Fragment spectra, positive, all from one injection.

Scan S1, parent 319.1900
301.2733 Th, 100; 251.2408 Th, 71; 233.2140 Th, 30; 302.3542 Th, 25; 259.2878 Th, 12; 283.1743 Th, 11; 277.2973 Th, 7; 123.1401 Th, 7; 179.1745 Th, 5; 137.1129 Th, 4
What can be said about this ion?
The ion is C19H27O4+. This scan alone may not settle the call. Much of the strong signal is not assigned to this ion. Observed at 8.5 min.

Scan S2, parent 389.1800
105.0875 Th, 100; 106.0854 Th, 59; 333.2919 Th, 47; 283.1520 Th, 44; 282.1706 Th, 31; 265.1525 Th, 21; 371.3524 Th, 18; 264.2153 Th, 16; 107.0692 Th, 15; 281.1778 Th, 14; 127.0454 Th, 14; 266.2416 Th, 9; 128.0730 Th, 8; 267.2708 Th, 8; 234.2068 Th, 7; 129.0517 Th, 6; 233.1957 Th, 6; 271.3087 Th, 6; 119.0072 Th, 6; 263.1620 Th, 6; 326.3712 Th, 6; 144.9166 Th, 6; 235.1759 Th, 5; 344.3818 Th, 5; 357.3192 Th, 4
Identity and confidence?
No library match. No formula scored well. Small ions: 107.0692 C4H11O3+, 106.0854 C4H12NO2+. Observed at 7.0 min.

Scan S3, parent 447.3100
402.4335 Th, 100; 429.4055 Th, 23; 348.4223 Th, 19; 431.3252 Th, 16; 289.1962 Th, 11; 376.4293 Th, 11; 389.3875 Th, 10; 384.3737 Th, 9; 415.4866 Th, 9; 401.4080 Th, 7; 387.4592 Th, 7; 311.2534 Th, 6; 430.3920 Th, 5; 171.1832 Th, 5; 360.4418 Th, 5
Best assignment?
Tentative composition C28H39N4O+. Much of the strong signal is not assigned to this ion. Observed at 6.8 min.

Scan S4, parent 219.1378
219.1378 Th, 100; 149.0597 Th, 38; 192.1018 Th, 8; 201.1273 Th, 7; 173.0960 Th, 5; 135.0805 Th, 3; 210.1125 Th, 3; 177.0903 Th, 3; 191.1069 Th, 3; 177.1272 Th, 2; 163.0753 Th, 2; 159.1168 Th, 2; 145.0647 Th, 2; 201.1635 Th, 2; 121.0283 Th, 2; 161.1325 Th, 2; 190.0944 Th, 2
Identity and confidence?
Peaks explained: 201.1273 C14H17O+, 149.0597 C9H9O2+. C14H19O2+; most likely C14H18O2 as [M+H]+. No structure assigned. Observed at 7.7 min.

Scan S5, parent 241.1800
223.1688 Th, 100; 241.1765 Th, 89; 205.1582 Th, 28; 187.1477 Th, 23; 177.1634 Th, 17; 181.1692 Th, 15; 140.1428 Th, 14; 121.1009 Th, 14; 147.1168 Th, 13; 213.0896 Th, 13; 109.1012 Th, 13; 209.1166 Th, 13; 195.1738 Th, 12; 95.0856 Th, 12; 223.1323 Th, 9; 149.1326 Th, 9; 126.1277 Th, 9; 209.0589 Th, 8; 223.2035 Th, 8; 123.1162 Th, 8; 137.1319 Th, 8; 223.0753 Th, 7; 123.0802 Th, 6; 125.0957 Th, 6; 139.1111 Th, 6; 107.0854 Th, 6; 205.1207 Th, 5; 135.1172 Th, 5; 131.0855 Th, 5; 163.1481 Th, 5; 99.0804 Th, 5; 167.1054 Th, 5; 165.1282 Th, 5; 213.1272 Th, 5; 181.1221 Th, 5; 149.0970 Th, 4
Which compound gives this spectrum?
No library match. No formula scored well. Neutral losses: H2O to 223.1688, 2 H2O to 205.1582, 3 H2O to 187.1477, CH2O2 + H2O to 177.1634. Small ions: 149.1326 C11H17+, 135.1172 C10H15+, 121.1009 C9H13+, 109.1012 C8H13+, 107.0854 C8H11+, 95.0856 C7H11+. Observed at 7.4 min.

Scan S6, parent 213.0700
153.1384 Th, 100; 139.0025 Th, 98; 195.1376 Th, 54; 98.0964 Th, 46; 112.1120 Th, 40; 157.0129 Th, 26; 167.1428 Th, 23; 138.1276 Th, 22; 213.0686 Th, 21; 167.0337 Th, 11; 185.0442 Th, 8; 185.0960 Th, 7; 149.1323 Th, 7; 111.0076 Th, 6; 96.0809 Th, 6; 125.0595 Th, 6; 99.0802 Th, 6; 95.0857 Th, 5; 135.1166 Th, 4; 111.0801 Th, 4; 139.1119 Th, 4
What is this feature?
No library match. No formula scored well. Small ions: 98.0964 C6H12N+, 96.0809 C6H10N+. Observed at 7.1 min.

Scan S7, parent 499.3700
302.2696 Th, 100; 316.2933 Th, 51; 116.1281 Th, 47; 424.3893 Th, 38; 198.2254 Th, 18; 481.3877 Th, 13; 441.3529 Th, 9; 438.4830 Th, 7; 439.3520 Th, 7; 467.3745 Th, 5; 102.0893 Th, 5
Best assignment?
The ion is C27H51N2O6+. This scan alone may not settle the call. Observed at 8.7 min.

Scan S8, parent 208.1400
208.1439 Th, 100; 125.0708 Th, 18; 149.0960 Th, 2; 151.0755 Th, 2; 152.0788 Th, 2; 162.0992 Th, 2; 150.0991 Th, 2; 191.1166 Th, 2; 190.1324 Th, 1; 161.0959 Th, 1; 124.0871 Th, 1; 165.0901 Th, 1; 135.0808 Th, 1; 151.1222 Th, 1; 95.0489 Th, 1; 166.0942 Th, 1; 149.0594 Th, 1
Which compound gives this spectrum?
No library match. No formula scored well. Observed at 8.5 min.

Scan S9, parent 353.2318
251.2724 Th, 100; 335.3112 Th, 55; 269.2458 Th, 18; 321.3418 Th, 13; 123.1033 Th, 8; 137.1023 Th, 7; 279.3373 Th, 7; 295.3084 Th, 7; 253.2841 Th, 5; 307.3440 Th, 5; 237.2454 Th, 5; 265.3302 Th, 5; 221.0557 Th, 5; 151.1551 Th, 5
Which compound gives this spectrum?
The ion is C20H33O5+. This scan alone may not settle the call. Much of the strong signal is not assigned to this ion. Observed at 7.7 min.

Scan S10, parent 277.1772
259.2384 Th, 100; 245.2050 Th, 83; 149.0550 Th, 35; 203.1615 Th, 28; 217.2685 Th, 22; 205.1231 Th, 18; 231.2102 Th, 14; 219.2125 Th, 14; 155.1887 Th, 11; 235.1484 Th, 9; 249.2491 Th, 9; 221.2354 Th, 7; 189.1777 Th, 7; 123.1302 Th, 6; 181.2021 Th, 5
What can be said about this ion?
The ion is C15H26NaO3+. Another ion of the same compound would help confirm this. Much of the strong signal is not assigned to this ion. Observed at 7.5 min.

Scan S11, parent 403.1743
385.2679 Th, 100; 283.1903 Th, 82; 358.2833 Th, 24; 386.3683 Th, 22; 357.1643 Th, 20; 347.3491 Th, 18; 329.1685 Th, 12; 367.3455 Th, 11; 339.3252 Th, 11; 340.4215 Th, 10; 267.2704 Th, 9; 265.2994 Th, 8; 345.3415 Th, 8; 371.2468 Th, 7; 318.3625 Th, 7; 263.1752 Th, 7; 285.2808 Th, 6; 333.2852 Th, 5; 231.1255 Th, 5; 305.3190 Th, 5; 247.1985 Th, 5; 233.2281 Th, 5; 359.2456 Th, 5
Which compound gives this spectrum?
Tentative composition C22H27O7+. Observed at 8.1 min.

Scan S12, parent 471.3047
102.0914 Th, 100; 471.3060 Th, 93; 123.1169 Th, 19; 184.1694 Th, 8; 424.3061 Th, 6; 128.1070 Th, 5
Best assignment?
Fragment formulas: 123.1169 C9H15+, 102.0914 C5H12NO+. C24H43N2O7+; most likely C24H42N2O7 as [M+H]+. No structure assigned. Observed at 8.4 min.

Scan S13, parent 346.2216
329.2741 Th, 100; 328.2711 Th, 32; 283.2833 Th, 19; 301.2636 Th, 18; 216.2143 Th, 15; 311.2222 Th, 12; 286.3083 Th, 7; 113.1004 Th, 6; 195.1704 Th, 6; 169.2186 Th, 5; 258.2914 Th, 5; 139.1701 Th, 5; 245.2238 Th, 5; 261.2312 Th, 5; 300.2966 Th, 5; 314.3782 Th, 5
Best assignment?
Tentative composition C17H32NO6+. This scan alone may not settle the call. Much of the strong signal is not assigned to this ion. Observed at 6.9 min.

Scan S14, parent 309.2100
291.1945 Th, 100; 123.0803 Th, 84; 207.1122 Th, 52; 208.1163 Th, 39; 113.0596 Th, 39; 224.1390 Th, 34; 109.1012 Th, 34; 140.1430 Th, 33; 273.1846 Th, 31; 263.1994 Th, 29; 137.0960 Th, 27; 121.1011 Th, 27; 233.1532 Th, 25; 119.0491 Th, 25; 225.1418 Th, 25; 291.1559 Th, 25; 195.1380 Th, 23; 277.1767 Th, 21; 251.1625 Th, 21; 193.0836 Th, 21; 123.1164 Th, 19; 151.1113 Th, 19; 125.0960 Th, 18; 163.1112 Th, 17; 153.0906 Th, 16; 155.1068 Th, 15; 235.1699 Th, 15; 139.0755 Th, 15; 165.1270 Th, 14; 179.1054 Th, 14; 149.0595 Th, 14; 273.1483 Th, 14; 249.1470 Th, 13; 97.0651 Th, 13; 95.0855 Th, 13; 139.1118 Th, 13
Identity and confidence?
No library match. No formula scored well. Small ions: 140.1430 C9H18N+, 123.1164 C9H15+, 121.1011 C9H13+, 109.1012 C8H13+, 95.0855 C7H11+. Observed at 6.9 min.

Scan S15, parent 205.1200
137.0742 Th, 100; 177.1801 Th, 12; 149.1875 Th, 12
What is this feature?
The ion is C13H17O2+. This scan alone may not settle the call. Much of the strong signal is not assigned to this ion. Observed at 7.5 min.

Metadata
Sample origin: Homo sapiens
Acquired on: LTQ Orbitrap Velos
Method: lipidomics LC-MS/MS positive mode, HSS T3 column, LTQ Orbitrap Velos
Material: primary human airway epithelial cells
Treatment: mock infection
Time: 48 h
Data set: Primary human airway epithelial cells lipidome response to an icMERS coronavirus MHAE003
